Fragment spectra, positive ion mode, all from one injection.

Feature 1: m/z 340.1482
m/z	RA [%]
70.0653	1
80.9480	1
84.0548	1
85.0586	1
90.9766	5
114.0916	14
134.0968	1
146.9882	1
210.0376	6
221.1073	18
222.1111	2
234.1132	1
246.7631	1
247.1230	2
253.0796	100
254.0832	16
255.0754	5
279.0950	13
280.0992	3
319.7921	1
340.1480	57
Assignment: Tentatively Quetiapine Hydroxy Impurity, OCCN1CCN(C2=Nc3ccccc3Sc3ccccc32)CC1 (C19H21N3OS, [M+H]+). Likely class: Benzothiazepines. Estimated probability 0.69. Eluted at 3.1 min.
Structure candidates for C19H21N3OS [M+H]+, most likely first: Quetiapine Hydroxy Impurity, OCCN1CCN(C2=Nc3ccccc3Sc3ccccc32)CC1: 69%; [CH2-][S+]1C2=C(C=C=C2)C(N2CCN(CCO)CC2)=Nc2ccccc21 (in silico): 3%; other: 28%
Peak assignments: 114.0916 C6H12NO+; 210.0376 C13H8NS+; 221.1073 C15H13N2+; 253.0796 C15H13N2S+; 279.0950 C17H15N2S+; 340.1480 C19H22N3OS+ precursor

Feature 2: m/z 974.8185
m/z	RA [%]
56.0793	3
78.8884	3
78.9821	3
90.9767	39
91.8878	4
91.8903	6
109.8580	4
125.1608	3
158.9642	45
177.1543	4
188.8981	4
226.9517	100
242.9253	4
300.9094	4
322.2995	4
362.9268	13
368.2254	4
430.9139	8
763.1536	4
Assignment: Likely salt cluster ion: C14H10O24F6Na13+. Estimated probability 0.88. Eluted at 8.2 min.

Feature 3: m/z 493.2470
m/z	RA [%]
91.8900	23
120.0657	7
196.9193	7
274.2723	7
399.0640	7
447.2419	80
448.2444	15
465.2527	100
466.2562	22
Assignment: Neutral losses: CO to 465.2527, CH2O2 to 447.2419. Fragments with one fitting formula: 120.0657 C4H10NO3+. Candidate ion formulas, none certain: C26H38ClN2O5+ 0.08. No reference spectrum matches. Eluted at 4.3 min.

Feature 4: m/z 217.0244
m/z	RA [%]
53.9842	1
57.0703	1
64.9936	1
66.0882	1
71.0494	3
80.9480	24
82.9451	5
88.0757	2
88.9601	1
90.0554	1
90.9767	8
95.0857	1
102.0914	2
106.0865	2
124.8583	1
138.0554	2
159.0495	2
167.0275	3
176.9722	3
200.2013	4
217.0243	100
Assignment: Fragments with one fitting formula: 138.0554 C7H8NO2+, 71.0494 C4H7O+. No confident formula. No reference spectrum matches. Eluted at 3.1 min.

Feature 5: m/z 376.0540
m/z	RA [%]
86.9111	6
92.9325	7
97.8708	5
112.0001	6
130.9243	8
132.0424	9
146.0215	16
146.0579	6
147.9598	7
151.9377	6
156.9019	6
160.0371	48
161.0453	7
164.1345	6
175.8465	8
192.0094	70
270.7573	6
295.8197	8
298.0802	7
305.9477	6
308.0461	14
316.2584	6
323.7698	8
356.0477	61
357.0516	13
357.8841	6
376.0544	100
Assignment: [M+Na]+ of C15H13F2N3O3S, probably 4'-O-Demethyl pantoprazole sulfide, COc1c(CSc2nc3ccc(OC(F)F)cc3[nH]2)[nH]ccc1=O. Estimated probability 0.72. Eluted at 3.2 min.
Structure candidates for C15H13F2N3O3S [M+Na]+, most likely first: 4'-O-Demethyl pantoprazole sulfide, COc1c(CSc2nc3ccc(OC(F)F)cc3[nH]2)[nH]ccc1=O: 72%; COc1c[nH]c(CSc2nc3ccc(OC(F)F)cc3[nH]2)cc1=O (in silico): 3%; other: 25%
Peak assignments: 146.0215 C6H5NNaO2+; 146.0579 C7H9NNaO+; 160.0371 C7H7NNaO2+; 356.0477 C15H12FN3NaO3S+; 376.0544 C15H13F2N3NaO3S+ precursor

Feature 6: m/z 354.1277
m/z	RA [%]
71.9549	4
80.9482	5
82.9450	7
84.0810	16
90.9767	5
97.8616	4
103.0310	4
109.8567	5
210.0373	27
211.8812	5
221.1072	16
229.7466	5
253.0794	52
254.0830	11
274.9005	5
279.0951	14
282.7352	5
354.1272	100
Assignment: Neutral losses: C2H5NO2 to 279.0951. Fragments with one fitting formula: 84.0810 C5H10N+. Candidate ion formulas, none certain: C19H20N3O2S+ 0.32. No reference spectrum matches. Eluted at 3.1 min.

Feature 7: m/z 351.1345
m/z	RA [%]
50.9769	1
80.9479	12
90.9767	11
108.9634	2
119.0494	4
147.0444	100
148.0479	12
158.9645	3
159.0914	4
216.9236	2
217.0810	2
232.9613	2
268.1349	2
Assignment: Tentatively O=C(C=Cc1ccc(O)cc1)NC(Cc1c[nH]c2ccccc12)C(=O)O or a related isomer (C20H18N2O4, [M+H]+). Estimated probability 0.50. Eluted at 3.6 min.
Structure candidates for C20H18N2O4 [M+H]+, most likely first: O=C(C=Cc1ccc(O)cc1)NC(Cc1c[nH]c2ccccc12)C(=O)O: 35%; NC(Cc1c[nH]c2ccccc12)C(=O)OC(=O)C=Cc1ccc(O)cc1: 5%; other: 60%
Peak assignments: 147.0444 C9H7O2+

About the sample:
Source: Homo sapiens
MS platform: Q Exactive
Preparation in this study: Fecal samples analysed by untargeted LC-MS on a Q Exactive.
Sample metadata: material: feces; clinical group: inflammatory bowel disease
Project: IBD Stool Samples Metabolomics
Keywords: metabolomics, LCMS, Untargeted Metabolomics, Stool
